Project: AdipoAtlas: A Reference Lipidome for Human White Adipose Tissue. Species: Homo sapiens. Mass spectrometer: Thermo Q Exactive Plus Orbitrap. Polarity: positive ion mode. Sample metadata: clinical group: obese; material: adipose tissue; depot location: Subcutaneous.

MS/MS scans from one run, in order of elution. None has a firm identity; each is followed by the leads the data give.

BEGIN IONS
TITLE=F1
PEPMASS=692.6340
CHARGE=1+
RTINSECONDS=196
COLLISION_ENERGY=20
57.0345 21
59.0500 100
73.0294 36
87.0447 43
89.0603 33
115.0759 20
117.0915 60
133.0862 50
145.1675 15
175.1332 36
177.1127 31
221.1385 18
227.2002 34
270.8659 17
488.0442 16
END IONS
Best ion formula, uncertain: C47H82NO2+.
Peak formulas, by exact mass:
  57.0345 C3H5O+
  59.0500 C3H7O+
  73.0294 C3H5O2+
  87.0447 C4H7O2+
  115.0759 C6H11O2+
  117.0915 C6H13O2+
  227.2002 C14H27O2+
Possible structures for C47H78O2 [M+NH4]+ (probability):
  CCCCCC=CCC=CCC=CCCCCC(=O)OC1CCC2(C)C(=CCC3C2CCC2(C)C(C(C)CCC(CC)C(C)C)CCC32)C1 (0.06)
  CCCCCC=CCC=CCC=CCC=CCCCC(=O)OC1CCC2(C)C(CCC3C2CCC2(C)C(C(C)CCCC(C)C)CCC32)C1 (0.05)
  none of these (0.89)

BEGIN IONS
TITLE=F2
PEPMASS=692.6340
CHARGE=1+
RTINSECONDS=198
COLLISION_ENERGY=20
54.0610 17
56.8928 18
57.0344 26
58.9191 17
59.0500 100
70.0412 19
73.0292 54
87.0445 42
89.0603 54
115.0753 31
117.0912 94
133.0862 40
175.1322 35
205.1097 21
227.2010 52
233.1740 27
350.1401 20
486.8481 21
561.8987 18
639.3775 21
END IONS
Best ion formula, uncertain: C47H82NO2+. A better scan would help confirm this.
Peak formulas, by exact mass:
  57.0344 C3H5O+
  59.0500 C3H7O+
  73.0292 C3H5O2+
  87.0445 C4H7O2+
  115.0753 C6H11O2+
  117.0912 C6H13O2+
  227.2010 C14H27O2+

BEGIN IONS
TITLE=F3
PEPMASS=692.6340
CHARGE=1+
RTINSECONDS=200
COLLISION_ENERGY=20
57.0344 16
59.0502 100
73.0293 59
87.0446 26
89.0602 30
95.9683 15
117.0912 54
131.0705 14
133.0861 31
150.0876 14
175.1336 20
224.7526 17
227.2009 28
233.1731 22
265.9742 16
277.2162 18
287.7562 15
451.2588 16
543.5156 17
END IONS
Best ion formula, uncertain: C47H82NO2+.
Peak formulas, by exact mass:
  57.0344 C3H5O+
  59.0502 C3H7O+
  73.0293 C3H5O2+
  87.0446 C4H7O2+
  117.0912 C6H13O2+
  227.2009 C14H27O2+
  277.2162 C18H29O2+
  543.5156 C37H67O2+
Possible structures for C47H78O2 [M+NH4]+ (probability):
  CCCCCC=CCC=CCC=CCCCCC(=O)OC1CCC2(C)C(=CCC3C2CCC2(C)C(C(C)CCC(CC)C(C)C)CCC32)C1 (0.06)
  CCCCCC=CCC=CCC=CCC=CCCCC(=O)OC1CCC2(C)C(CCC3C2CCC2(C)C(C(C)CCCC(C)C)CCC32)C1 (0.05)
  none of these (0.89)

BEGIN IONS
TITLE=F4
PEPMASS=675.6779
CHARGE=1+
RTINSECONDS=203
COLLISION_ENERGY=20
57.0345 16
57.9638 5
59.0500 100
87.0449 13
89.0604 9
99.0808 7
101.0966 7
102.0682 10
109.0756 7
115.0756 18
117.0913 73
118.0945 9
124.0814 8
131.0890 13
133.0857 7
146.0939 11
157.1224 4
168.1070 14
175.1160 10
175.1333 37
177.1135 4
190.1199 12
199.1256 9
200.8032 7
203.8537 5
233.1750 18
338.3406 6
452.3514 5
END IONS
Best ion formula, uncertain: C44H87N2O2+. The call may need more than this one scan.
Peak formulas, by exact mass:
  57.0345 C3H5O+
  59.0500 C3H7O+
  87.0449 C4H7O2+
  99.0808 C6H11O+
  101.0966 C6H13O+
  109.0756 C6H9N2+
  115.0756 C6H11O2+
  117.0913 C6H13O2+
  338.3406 C22H44NO+

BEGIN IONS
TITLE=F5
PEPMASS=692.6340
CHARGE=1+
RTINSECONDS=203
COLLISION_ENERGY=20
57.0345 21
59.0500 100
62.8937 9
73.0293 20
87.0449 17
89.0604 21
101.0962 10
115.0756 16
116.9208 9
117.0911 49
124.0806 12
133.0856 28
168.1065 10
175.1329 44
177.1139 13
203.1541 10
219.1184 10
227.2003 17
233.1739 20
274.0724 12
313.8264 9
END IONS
Best ion formula, uncertain: C47H82NO2+.
Peak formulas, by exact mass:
  57.0345 C3H5O+
  59.0500 C3H7O+
  73.0293 C3H5O2+
  87.0449 C4H7O2+
  101.0962 C6H13O+
  115.0756 C6H11O2+
  117.0911 C6H13O2+
  219.1184 C17H15+
  227.2003 C14H27O2+
Possible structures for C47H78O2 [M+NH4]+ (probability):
  CCCCCC=CCC=CCC=CCCCCC(=O)OC1CCC2(C)C(=CCC3C2CCC2(C)C(C(C)CCC(CC)C(C)C)CCC32)C1 (0.06)
  CCCCCC=CCC=CCC=CCC=CCCCC(=O)OC1CCC2(C)C(CCC3C2CCC2(C)C(C(C)CCCC(C)C)CCC32)C1 (0.05)
  none of these (0.89)

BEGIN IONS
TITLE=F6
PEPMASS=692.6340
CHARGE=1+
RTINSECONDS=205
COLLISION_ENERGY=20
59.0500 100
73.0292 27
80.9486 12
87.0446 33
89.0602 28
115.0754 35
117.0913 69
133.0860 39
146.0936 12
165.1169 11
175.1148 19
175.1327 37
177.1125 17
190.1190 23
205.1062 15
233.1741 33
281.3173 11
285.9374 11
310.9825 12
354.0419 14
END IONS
Best ion formula, uncertain: C47H82NO2+.
Peak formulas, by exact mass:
  59.0500 C3H7O+
  73.0292 C3H5O2+
  87.0446 C4H7O2+
  115.0754 C6H11O2+
  117.0913 C6H13O2+
Possible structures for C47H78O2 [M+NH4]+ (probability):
  CCCCCC=CCC=CCC=CCCCCC(=O)OC1CCC2(C)C(=CCC3C2CCC2(C)C(C(C)CCC(CC)C(C)C)CCC32)C1 (0.06)
  CCCCCC=CCC=CCC=CCC=CCCCC(=O)OC1CCC2(C)C(CCC3C2CCC2(C)C(C(C)CCCC(C)C)CCC32)C1 (0.05)
  none of these (0.89)

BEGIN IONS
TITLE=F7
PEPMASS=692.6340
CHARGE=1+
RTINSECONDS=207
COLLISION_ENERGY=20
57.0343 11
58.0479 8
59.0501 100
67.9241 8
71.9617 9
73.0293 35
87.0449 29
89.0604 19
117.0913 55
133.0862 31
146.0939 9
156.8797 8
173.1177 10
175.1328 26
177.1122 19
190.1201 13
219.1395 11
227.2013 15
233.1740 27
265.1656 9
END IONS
Best ion formula, uncertain: C47H82NO2+.
Peak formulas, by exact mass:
  57.0343 C3H5O+
  59.0501 C3H7O+
  73.0293 C3H5O2+
  87.0449 C4H7O2+
  117.0913 C6H13O2+
  219.1395 C14H19O2+
  227.2013 C14H27O2+
Possible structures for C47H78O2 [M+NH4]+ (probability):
  CCCCCC=CCC=CCC=CCCCCC(=O)OC1CCC2(C)C(=CCC3C2CCC2(C)C(C(C)CCC(CC)C(C)C)CCC32)C1 (0.06)
  CCCCCC=CCC=CCC=CCC=CCCCC(=O)OC1CCC2(C)C(CCC3C2CCC2(C)C(C(C)CCCC(C)C)CCC32)C1 (0.05)
  none of these (0.89)

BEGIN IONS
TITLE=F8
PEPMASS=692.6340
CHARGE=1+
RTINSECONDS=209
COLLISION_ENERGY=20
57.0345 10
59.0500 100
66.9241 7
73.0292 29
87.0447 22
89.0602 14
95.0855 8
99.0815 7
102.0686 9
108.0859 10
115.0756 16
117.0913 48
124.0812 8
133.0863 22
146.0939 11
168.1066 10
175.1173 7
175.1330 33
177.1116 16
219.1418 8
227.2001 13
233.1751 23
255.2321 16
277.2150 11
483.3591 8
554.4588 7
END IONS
Best ion formula, uncertain: C47H82NO2+.
Peak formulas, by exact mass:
  57.0345 C3H5O+
  59.0500 C3H7O+
  73.0292 C3H5O2+
  87.0447 C4H7O2+
  95.0855 C7H11+
  99.0815 C6H11O+
  115.0756 C6H11O2+
  117.0913 C6H13O2+
  227.2001 C14H27O2+
  255.2321 C16H31O2+
  277.2150 C18H29O2+

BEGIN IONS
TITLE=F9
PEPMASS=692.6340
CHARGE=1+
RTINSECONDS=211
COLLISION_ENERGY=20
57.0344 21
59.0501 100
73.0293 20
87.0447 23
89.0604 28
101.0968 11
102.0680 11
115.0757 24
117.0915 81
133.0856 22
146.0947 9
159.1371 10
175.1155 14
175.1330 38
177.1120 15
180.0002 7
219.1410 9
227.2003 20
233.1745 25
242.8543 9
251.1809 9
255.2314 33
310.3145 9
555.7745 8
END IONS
Best ion formula, uncertain: C47H82NO2+. A better scan would help confirm this.
Peak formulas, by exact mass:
  57.0344 C3H5O+
  59.0501 C3H7O+
  73.0293 C3H5O2+
  87.0447 C4H7O2+
  101.0968 C6H13O+
  115.0757 C6H11O2+
  117.0915 C6H13O2+
  159.1371 C9H19O2+
  227.2003 C14H27O2+
  251.1809 C19H23+
  255.2314 C16H31O2+
Possible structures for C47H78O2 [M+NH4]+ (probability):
  CCCCCC=CCC=CCC=CCCCCC(=O)OC1CCC2(C)C(=CCC3C2CCC2(C)C(C(C)CCC(CC)C(C)C)CCC32)C1 (0.06)
  none of these (0.94)

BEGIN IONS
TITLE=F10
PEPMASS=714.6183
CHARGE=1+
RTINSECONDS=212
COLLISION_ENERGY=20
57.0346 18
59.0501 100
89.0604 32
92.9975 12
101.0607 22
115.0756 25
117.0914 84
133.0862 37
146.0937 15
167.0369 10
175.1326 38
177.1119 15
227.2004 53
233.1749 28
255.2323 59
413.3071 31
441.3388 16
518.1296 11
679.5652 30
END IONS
Best ion formula, uncertain: C47H81NNaO2+. This ion alone may not settle the call.
Peak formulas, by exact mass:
  57.0346 C3H5O+
  59.0501 C3H7O+
  101.0607 C5H9O2+
  115.0756 C6H11O2+
  117.0914 C6H13O2+
  146.0937 C8H13NNa+
  227.2004 C14H27O2+
  255.2323 C16H31O2+

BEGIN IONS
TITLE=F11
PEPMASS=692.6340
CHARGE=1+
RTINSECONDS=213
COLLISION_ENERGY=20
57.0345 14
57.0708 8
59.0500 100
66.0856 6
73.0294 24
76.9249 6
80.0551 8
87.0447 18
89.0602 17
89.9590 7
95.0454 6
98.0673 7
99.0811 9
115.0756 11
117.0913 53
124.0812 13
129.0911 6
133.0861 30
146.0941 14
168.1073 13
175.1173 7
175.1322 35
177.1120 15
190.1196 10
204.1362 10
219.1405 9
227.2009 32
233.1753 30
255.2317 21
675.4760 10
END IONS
Best ion formula, uncertain: C47H82NO2+. A better scan would help confirm this.
Peak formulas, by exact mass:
  57.0345 C3H5O+
  57.0708 C4H9+
  59.0500 C3H7O+
  73.0294 C3H5O2+
  87.0447 C4H7O2+
  99.0811 C6H11O+
  115.0756 C6H11O2+
  117.0913 C6H13O2+
  129.0911 C7H13O2+
  227.2009 C14H27O2+
  255.2317 C16H31O2+

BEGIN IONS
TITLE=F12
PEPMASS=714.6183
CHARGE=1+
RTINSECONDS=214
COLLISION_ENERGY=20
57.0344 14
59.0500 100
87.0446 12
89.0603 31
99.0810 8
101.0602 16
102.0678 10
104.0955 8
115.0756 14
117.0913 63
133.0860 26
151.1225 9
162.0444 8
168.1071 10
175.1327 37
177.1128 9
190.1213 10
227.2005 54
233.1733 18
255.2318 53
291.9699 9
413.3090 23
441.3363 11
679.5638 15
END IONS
Best ion formula, uncertain: C47H81NNaO2+. This ion alone may not settle the call.
Peak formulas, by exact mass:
  57.0344 C3H5O+
  59.0500 C3H7O+
  87.0446 C4H7O2+
  99.0810 C6H11O+
  101.0602 C5H9O2+
  115.0756 C6H11O2+
  117.0913 C6H13O2+
  227.2005 C14H27O2+
  255.2318 C16H31O2+

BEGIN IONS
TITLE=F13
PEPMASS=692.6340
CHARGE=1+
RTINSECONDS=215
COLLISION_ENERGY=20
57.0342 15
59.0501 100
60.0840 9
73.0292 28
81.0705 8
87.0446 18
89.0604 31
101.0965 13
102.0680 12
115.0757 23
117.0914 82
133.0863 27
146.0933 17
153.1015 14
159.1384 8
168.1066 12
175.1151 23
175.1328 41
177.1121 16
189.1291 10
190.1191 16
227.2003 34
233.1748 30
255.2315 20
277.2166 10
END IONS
Best ion formula, uncertain: C47H82NO2+. A better scan would help confirm this.
Peak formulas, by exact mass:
  57.0342 C3H5O+
  59.0501 C3H7O+
  73.0292 C3H5O2+
  81.0705 C6H9+
  87.0446 C4H7O2+
  101.0965 C6H13O+
  115.0757 C6H11O2+
  117.0914 C6H13O2+
  159.1384 C9H19O2+
  189.1291 C13H17O+
  227.2003 C14H27O2+
  255.2315 C16H31O2+
  277.2166 C18H29O2+
Possible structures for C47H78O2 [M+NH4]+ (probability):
  CCCCCC=CCC=CCC=CCCCCC(=O)OC1CCC2(C)C(=CCC3C2CCC2(C)C(C(C)CCC(CC)C(C)C)CCC32)C1 (0.06)
  none of these (0.94)

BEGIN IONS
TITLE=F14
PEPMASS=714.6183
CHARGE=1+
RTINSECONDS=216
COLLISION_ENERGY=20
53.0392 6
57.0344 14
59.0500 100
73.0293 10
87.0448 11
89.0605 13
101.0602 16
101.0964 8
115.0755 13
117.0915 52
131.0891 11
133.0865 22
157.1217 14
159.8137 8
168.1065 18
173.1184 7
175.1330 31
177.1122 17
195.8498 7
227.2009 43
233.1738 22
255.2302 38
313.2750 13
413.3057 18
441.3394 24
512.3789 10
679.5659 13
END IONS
Best ion formula, uncertain: C47H81NNaO2+. This ion alone may not settle the call.
Peak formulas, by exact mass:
  53.0392 C4H5+
  57.0344 C3H5O+
  59.0500 C3H7O+
  73.0293 C3H5O2+
  87.0448 C4H7O2+
  101.0602 C5H9O2+
  101.0964 C6H13O+
  115.0755 C6H11O2+
  117.0915 C6H13O2+
  227.2009 C14H27O2+
  255.2302 C16H31O2+

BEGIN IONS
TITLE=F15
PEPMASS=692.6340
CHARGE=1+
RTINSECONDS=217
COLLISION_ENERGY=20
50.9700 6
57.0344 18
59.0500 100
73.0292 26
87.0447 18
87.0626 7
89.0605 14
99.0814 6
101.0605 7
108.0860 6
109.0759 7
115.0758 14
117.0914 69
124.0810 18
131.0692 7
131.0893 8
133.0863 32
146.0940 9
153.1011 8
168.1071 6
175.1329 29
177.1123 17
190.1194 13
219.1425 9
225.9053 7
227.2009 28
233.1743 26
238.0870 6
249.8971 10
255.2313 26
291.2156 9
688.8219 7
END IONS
Best ion formula, uncertain: C47H82NO2+.
Peak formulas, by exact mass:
  57.0344 C3H5O+
  59.0500 C3H7O+
  73.0292 C3H5O2+
  87.0447 C4H7O2+
  99.0814 C6H11O+
  101.0605 C5H9O2+
  115.0758 C6H11O2+
  117.0914 C6H13O2+
  227.2009 C14H27O2+
  255.2313 C16H31O2+
Possible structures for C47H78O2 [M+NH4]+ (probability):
  CCCCCC=CCC=CCC=CCCCCC(=O)OC1CCC2(C)C(=CCC3C2CCC2(C)C(C(C)CCC(CC)C(C)C)CCC32)C1 (0.06)
  CCCCCC=CCC=CCC=CCC=CCCCC(=O)OC1CCC2(C)C(CCC3C2CCC2(C)C(C(C)CCCC(C)C)CCC32)C1 (0.05)
  none of these (0.89)
